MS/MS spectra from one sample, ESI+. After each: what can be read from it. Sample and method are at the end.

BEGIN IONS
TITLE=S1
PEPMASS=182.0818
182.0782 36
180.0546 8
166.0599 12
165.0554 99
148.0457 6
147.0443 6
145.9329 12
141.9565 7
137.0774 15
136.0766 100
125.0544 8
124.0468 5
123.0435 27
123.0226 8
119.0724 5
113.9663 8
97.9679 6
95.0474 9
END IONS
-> Composition C9H12NO3+; not identified further. A better scan would help confirm this. Retention time: 0.6 min.

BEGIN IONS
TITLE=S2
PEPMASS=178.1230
178.1225 100 C11H16NO+ precursor
159.0094 3
154.9428 3
133.0087 5
125.9610 4
119.0490 35 C8H7O+ (C3H9N lost)
91.0526 11
END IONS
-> Composition C11H16NO+; not identified further. A better scan would help confirm this. Confidence 0.97. Retention time: 1.8 min.

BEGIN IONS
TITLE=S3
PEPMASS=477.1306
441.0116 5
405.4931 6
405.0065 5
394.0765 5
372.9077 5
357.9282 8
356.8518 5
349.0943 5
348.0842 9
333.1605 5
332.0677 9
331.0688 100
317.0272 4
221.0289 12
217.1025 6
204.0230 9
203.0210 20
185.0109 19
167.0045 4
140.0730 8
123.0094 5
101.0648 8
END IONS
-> Reads as metal adduct ion. A better scan would help confirm this. Confidence 0.70. Retention time: 1.9 min.

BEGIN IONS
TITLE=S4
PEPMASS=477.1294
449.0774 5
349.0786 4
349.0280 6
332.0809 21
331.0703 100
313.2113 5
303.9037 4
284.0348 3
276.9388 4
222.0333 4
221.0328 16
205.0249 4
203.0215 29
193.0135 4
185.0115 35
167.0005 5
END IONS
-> Reads as metal adduct ion. A better scan would help confirm this. Confidence 0.71. Retention time: 1.9 min.

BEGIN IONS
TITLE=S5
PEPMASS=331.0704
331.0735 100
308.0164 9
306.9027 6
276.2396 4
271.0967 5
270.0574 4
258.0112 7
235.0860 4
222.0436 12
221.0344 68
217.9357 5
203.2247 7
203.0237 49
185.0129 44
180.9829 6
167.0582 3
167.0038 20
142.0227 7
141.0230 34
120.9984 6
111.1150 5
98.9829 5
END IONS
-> Reads as metal adduct ion. Confidence 0.62. Retention time: 1.9 min.

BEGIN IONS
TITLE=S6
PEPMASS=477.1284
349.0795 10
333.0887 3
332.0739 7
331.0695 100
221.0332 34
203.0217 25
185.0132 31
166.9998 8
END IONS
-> Reads as metal adduct ion. Confidence 0.73. Retention time: 1.9 min.

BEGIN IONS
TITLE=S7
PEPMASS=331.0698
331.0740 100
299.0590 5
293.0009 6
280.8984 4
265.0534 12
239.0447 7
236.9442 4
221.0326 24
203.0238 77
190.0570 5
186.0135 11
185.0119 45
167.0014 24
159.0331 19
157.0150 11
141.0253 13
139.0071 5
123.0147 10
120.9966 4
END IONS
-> Reads as metal adduct ion. Confidence 0.62. Retention time: 1.9 min.

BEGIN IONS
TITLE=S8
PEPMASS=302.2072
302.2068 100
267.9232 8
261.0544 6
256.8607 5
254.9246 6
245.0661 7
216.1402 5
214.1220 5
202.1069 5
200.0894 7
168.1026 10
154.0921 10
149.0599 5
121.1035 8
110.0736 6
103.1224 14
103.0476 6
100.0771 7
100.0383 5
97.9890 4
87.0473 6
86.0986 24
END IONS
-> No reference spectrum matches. Formula: undetermined. Fragments with one fitting formula: 168.1026 C9H14NO2+, 103.1224 C5H15N2+, 100.0383 C4H6NO2+. Retention time: 2.0 min.

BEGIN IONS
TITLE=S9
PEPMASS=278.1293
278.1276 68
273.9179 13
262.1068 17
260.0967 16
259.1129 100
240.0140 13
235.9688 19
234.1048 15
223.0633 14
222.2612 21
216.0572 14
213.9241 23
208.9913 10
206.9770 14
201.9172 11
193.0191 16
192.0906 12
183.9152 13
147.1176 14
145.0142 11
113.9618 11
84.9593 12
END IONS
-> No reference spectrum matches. Formula candidates: C15H21NO2P+ (score 0.19, explains 31%). Retention time: 2.1 min.

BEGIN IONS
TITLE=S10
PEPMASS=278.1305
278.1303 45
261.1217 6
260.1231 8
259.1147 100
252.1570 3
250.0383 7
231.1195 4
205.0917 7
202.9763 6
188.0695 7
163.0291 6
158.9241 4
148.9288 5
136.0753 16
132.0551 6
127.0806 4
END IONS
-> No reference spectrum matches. Formula candidates: C14H20N3OS+ (score 0.25, explains 43%). Fragments with one fitting formula: 132.0551 C7H6N3+. Retention time: 2.1 min.

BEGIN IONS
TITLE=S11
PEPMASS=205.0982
205.0960 19 C11H13N2O2+ precursor
193.0879 6
189.0734 13
188.0712 100 C11H10NO2+ (NH3 lost)
176.0134 4
170.0549 6
163.9754 4
163.9383 3
159.9957 6
147.0640 4
146.0594 31 C9H8NO+ (C2H5NO lost)
144.0775 3
130.0649 3
118.0652 6 C8H8N+ from *c1c[nH]c2ccccc12
115.0555 4
111.0797 4
97.1032 3
END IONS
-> Likely Tryptophan, NC(Cc1c[nH]c2ccccc12)C(=O)O (C11H12N2O2, [M+H]+). A better scan would help confirm this. Confidence 0.70. Retention time: 2.1 min.
Candidates for C11H12N2O2 [M+H]+, with the chance of each: Tryptophan, NC(Cc1c[nH]c2ccccc12)C(=O)O: 70%; other: 30%

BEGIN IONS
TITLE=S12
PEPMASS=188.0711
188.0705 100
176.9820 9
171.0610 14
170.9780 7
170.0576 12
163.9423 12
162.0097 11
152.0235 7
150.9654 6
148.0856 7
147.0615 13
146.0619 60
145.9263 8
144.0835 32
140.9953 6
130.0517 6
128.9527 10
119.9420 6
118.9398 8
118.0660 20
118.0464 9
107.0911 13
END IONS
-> Composition C11H10NO2+; not identified further. Retention time: 2.1 min.

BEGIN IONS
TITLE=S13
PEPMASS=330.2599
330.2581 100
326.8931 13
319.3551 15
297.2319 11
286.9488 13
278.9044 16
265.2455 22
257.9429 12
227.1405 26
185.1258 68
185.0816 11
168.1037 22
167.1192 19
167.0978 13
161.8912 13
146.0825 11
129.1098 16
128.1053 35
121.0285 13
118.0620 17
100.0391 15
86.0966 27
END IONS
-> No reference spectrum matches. Formula: undetermined. Fragments with one fitting formula: 100.0391 C4H6NO2+, 86.0966 C5H12N+. Possible markers: 86.0966 (leucine or isoleucine immonium). Retention time: 2.2 min.

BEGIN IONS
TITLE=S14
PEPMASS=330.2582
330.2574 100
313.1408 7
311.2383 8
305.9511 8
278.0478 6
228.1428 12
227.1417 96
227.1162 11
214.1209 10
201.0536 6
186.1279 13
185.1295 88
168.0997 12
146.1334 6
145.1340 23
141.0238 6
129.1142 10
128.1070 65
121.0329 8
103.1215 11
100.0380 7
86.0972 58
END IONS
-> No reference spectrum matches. Formula: undetermined. Fragments with one fitting formula: 145.1340 C7H17N2O+, 128.1070 C7H14NO+, 86.0972 C5H12N+. Possible markers: 86.0972 (leucine or isoleucine immonium). Retention time: 2.2 min.

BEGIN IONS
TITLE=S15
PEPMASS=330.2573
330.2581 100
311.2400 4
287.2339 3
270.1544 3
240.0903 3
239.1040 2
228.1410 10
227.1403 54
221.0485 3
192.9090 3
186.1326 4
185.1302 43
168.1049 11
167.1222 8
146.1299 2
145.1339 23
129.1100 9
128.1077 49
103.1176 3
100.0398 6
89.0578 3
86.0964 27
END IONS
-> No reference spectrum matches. Formula: undetermined. Fragments with one fitting formula: 145.1339 C7H17N2O+, 128.1077 C7H14NO+, 100.0398 C4H6NO2+, 86.0964 C5H12N+. Possible markers: 86.0964 (leucine or isoleucine immonium). Retention time: 2.2 min.

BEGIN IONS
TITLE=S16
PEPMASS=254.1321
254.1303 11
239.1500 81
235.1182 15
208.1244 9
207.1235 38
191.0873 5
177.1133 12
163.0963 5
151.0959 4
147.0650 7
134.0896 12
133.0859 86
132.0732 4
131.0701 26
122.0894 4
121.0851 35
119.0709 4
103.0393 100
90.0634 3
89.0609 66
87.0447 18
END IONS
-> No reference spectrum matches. Formula: undetermined. Fragments with one fitting formula: 121.0851 C5H13O3+. Retention time: 2.3 min.

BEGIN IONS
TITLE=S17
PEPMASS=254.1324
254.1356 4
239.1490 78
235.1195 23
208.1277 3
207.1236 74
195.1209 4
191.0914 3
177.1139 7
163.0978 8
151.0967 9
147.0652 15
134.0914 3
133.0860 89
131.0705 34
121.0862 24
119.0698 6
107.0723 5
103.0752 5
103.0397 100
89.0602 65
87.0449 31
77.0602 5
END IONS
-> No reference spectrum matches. Formula: undetermined. Fragments with one fitting formula: 119.0698 C5H11O3+. Retention time: 2.3 min.

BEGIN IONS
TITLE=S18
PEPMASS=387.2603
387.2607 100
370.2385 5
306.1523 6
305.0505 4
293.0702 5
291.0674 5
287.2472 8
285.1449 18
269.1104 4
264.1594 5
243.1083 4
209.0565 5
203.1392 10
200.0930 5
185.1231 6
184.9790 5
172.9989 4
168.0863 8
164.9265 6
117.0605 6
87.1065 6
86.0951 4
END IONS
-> Best ion formula, uncertain: C18H35N4O5+. Retention time: 2.3 min.

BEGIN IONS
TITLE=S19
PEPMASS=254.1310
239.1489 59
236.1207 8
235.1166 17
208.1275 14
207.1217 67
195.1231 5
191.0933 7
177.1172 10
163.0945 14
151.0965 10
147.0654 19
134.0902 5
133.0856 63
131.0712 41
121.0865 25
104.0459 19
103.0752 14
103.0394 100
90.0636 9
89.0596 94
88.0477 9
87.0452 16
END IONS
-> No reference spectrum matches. Formula: undetermined. Retention time: 2.3 min.

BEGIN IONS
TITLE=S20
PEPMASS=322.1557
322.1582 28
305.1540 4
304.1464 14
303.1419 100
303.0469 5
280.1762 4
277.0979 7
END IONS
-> Best ion formula, uncertain: C19H20N3O2+. A better scan would help confirm this. Retention time: 2.3 min.

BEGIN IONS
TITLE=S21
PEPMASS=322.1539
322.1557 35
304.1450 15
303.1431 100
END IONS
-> Best ion formula, uncertain: C19H20N3O2+. A better scan would help confirm this. Retention time: 2.3 min.

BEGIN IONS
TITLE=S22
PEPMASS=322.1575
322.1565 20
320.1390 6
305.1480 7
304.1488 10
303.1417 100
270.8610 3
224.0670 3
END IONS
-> Best ion formula, uncertain: C19H20N3O2+. Retention time: 2.4 min.

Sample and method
Organism: Homo sapiens
Instrument: maXis
Preparation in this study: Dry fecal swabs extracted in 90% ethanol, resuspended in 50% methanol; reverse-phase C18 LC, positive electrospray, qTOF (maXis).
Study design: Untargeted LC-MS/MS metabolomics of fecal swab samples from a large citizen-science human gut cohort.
Clinical group: unhealthy (not otherwise specified)
Extract: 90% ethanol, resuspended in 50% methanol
Material: feces
Data set: AmericanGut3K dataset
Repository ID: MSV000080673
